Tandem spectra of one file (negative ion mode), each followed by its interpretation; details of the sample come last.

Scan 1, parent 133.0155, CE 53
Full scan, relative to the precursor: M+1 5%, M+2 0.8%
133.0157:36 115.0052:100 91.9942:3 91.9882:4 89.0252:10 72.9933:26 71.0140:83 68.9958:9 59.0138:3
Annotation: Best ion formula, uncertain: C5HN4O-. This scan alone may not settle the call. It comes off at 475 s.

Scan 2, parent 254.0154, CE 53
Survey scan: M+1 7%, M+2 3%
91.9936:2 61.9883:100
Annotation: Tentative formulas, best first: C7H12NO5S2- 0.18. It comes off at 475 s.

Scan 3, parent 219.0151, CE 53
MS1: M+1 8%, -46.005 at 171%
112.9895:40 91.9904:100 85.0343:23 77.9961:23 71.0140:42[C3H3O2-] 56.9569:21
Annotation: Best ion formula, uncertain: C7H7O8-. This scan alone may not settle the call. It comes off at 475 s.

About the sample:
Source: Mus musculus
Mass spectrometer: Thermo Q Exactive Orbitrap
Sample: time: 4 h after injection; material: duodenum intestinal content; treatment: vehicle (saline); treatment group: Vehicle; chromatography: HILIC; Merck SeQuant ZIC-HILIC (150 x 2.1 mm, 5 µm); sample source: Intestinal content
Data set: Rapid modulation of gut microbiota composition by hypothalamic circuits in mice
